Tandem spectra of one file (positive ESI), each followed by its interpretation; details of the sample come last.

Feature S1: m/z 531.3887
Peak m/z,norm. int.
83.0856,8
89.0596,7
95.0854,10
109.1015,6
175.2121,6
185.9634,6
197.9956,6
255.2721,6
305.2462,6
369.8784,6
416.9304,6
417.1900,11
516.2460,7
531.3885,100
Best ion formula, uncertain: C27H56NaO8+. This ion alone may not settle the call. tR 6.2 min.

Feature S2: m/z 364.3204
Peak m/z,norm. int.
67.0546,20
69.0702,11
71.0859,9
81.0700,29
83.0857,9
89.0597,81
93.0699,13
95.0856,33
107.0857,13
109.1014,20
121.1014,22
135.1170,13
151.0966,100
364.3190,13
Fragments with one fitting formula: 151.0966 C6H15O4+, 135.1170 C10H15+, 121.1014 C9H13+, 109.1014 C8H13+, 107.0857 C8H11+, 95.0856 C7H11+, 93.0699 C7H9+, 89.0597 C4H9O2+, 83.0857 C6H11+, 81.0700 C6H9+, 71.0859 C5H11+, 69.0702 C5H9+, 67.0546 C5H7+. tR 6.7 min.

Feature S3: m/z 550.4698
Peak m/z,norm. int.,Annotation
57.0703,13,C4H9+
69.0702,17,C5H9+
81.0700,14,C6H9+
83.0857,17,C6H11+
89.0597,100,
95.0855,14,C7H11+
97.1012,20,C7H13+
109.1013,8,C8H13+
111.1169,12,C8H15+
125.1327,9,C9H17+
131.0707,9,C6H11O3+
133.0861,61,
177.1126,13,
283.1747,10,C12H27O7+
[M+NH4]+ of C30H60O7; a weak lead is CCCCCCCCC=CCCCCCCCCOCCOCCOCCOCCOCCOCCO or something close to it. Likely class: Organooxygen compounds. Estimated probability 0.61. tR 7.3 min.
Ranked candidates for C30H60O7 [M+NH4]+: CCCCCCCCC=CCCCCCCCCOCCOCCOCCOCCOCCOCCO 0.61 | not listed 0.39

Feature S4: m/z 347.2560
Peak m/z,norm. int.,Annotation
57.0703,13,C4H9+
87.0440,16,C4H7O2+
90.9766,40,
95.0855,15,C7H11+
97.0648,13,C6H9O+
99.0441,14,C5H7O2+
109.1014,10,C8H13+
113.0597,9,C6H9O2+
123.0807,11,C8H11O+
169.0860,11,C9H13O3+
226.9500,7,
240.1512,7,
243.1333,7,
347.2558,100,C20H36NaO3+ (precursor)
C20H36NaO3+; most likely C20H36O3 as [M+Na]+. No structure assigned. This ion alone may not settle the call. Estimated probability 0.80. tR 6.9 min.

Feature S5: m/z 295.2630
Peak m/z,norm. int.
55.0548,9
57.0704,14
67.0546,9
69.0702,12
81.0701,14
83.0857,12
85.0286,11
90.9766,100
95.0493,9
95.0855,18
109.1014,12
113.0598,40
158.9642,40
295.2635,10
Best ion formula, uncertain: C19H35O2+. tR 6.8 min.

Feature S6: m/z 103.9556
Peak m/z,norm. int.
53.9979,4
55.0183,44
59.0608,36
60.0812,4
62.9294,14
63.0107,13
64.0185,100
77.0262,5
Unknown. tR 8.2 min.

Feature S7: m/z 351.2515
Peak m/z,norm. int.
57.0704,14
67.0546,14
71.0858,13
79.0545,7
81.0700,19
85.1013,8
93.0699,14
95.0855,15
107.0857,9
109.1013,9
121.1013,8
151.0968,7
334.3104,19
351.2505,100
Fragments with one fitting formula: 151.0968 C6H15O4+, 121.1013 C9H13+, 109.1013 C8H13+, 107.0857 C8H11+, 95.0855 C7H11+, 93.0699 C7H9+, 85.1013 C6H13+, 81.0700 C6H9+, 79.0545 C6H7+, 71.0858 C5H11+, 67.0546 C5H7+, 57.0704 C4H9+. tR 5.9 min.

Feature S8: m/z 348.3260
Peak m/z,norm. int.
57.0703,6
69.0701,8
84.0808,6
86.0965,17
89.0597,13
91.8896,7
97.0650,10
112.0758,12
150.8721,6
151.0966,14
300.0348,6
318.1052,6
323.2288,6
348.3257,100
Composition C23H42NO+; not identified further. tR 7.5 min.

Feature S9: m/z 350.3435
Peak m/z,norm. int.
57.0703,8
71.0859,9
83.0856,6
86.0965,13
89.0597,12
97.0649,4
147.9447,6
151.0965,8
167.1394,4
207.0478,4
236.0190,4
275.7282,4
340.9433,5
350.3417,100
Fragments with one fitting formula: 97.0649 C6H9O+, 89.0597 C4H9O2+, 86.0965 C5H12N+, 83.0856 C6H11+, 71.0859 C5H11+, 57.0703 C4H9+. tR 7.9 min.

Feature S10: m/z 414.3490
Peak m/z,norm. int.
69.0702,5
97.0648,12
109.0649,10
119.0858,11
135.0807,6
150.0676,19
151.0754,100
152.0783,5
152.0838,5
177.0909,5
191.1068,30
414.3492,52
Candidate ion formulas, none certain: C24H49NO2P+, score 0.14. Fragments with one fitting formula: 135.0807 C9H11O+, 119.0858 C9H11+, 109.0649 C7H9O+, 97.0648 C6H9O+. tR 8.0 min.

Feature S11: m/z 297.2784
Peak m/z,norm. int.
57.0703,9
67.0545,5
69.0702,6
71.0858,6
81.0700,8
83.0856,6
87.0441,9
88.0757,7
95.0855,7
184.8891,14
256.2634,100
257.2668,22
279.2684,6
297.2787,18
C19H37O2+; most likely C19H36O2 as [M+H]+. No structure assigned. Much of the strong signal is not assigned to this ion. tR 6.5 min.

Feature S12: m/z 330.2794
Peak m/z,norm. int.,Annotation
55.0547,14,C4H7+
67.0545,17,C5H7+
69.0702,20,C5H9+
79.0545,12,C6H7+
81.0700,17,C6H9+
95.0856,28,C7H11+
98.0600,15,C5H8NO+
110.0602,40,C6H8NO+
121.1014,16,C9H13+
122.0603,78,C7H8NO+
124.0760,36,C7H10NO+
135.1169,15,C10H15+
169.0855,10,
330.2792,100,C22H36NO+ (precursor)
Best ion formula, uncertain: C22H36NO+. Estimated probability 0.78. tR 7.1 min.

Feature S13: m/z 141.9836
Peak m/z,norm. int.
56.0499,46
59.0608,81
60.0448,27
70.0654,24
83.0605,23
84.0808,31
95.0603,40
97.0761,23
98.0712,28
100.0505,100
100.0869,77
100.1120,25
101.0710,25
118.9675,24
Unassigned. tR 7.3 min.

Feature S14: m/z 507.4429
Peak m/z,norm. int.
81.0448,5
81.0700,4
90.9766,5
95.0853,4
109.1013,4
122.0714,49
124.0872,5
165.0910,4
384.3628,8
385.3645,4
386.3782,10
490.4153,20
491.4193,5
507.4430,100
Candidate ion formulas, none certain: C33H55N4+, score 0.50. If right, neutral C33H54N4, [M+H]+. Under C33H55N4+: fragments: 490.4153 C33H52N3+, 386.3782 C27H48N+, 384.3628 C27H46N+, 124.0872 C6H10N3+, 122.0714 C6H8N3+, 109.1013 C8H13+, 95.0853 C7H11+, 81.0700 C6H9+, 81.0448 C4H5N2+. tR 6.4 min.

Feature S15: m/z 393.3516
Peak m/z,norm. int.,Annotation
67.0546,38,C5H7+
69.0702,37,C5H9+
81.0700,86,C6H9+
93.0699,35,C7H9+
95.0855,100,C7H11+
107.0856,38,C8H11+
109.1013,80,C8H13+
121.1014,46,C9H13+
123.1170,46,C9H15+
133.1014,45,C10H13+
135.1170,40,C10H15+
163.1482,37,C12H19+
317.2474,46,
335.2581,45,
Best ion formula, uncertain: C29H45+. Estimated probability 0.86. tR 6.8 min.

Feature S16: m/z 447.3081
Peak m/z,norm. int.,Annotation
71.0858,5,C5H11+
81.0700,4,C6H9+
83.0856,4,C6H11+
90.9766,4,
95.0855,4,C7H11+
123.0806,4,C8H11O+
165.0911,6,C10H13O2+
166.0945,4,
361.1646,4,
369.2974,4,
379.2818,10,C21H40NaO4+ loss of C4H4O
380.2852,6,
387.2868,7,C23H40NaO3+ loss of C2H4O2
447.3080,100,C25H44NaO5+ (precursor)
Best ion formula, uncertain: C25H44NaO5+. Estimated probability 0.51. tR 7.0 min.

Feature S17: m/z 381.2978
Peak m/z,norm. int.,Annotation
57.0703,12,C4H9+
67.0545,16,C5H7+
69.0702,20,C5H9+
72.0810,13,
81.0701,34,C6H9+
83.0857,11,C6H11+
95.0491,25,C6H7O+
95.0855,25,C7H11+
97.1012,15,C7H13+
109.1013,18,C8H13+
113.0597,21,C6H9O2+
121.1013,16,C9H13+
123.1170,12,C9H15+
381.2976,100,C21H42NaO4+ (precursor)
Best ion formula, uncertain: C21H42NaO4+. This ion alone may not settle the call. Estimated probability 0.75. tR 7.0 min.

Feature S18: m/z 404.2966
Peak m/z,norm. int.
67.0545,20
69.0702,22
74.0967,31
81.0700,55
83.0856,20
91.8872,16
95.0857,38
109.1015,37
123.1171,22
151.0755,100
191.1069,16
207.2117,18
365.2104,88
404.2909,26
Fragments with one fitting formula: 151.0755 C9H11O2+, 123.1171 C9H15+, 109.1015 C8H13+, 95.0857 C7H11+, 83.0856 C6H11+, 81.0700 C6H9+, 74.0967 C4H12N+, 69.0702 C5H9+, 67.0545 C5H7+. tR 6.3 min.

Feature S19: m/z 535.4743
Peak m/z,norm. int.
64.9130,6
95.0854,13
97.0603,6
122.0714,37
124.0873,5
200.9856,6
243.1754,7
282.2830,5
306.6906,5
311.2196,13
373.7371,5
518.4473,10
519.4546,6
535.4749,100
Neutral losses: NH3 to 518.4473. Fragments with one fitting formula: 124.0873 C6H10N3+, 122.0714 C6H8N3+, 95.0854 C7H11+. tR 6.7 min.

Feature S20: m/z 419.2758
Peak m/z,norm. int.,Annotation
57.0703,7,C4H9+
67.0544,7,C5H7+
69.0702,7,C5H9+
71.0857,11,C5H11+
83.0856,8,C6H11+
95.0854,12,C7H11+
97.0649,7,C6H9O+
99.0440,11,C5H7O2+
109.1014,7,C8H13+
121.1014,8,C9H13+
149.0234,10,C8H5O3+
155.0106,10,
359.2557,6,C21H36NaO3+ loss of C2H4O2
419.2765,100,C23H40NaO5+ (precursor)
C23H40NaO5+; most likely C23H40O5 as [M+Na]+. No structure assigned. This ion alone may not settle the call. Estimated probability 0.84. tR 6.7 min.

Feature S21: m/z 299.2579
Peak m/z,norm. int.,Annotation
57.0703,40,C4H9+
69.0702,31,C5H9+
71.0858,42,C5H11+
81.0701,33,C6H9+
83.0856,26,C6H11+
89.0597,21,
95.0856,35,C7H11+
97.1012,22,C7H13+
107.0856,19,C8H11+
109.1013,23,C8H13+
123.1170,21,C9H15+
141.1275,29,C9H17O+
184.8892,100,
185.8894,17,
Composition C18H35O3+; not identified further. Estimated probability 1.00. tR 7.1 min.

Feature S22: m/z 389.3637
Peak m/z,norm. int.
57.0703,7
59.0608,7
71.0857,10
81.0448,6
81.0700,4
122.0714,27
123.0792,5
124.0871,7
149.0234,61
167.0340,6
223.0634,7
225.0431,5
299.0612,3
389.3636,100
Fragments with one fitting formula: 124.0871 C6H10N3+, 122.0714 C6H8N3+, 81.0700 C6H9+, 81.0448 C4H5N2+, 71.0857 C5H11+, 59.0608 C2H7N2+, 57.0703 C4H9+. tR 5.8 min.

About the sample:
Sample origin: Homo sapiens
Instrument: Q Exactive
This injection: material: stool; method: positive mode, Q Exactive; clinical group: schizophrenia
Title: Schizophrenia and aging study
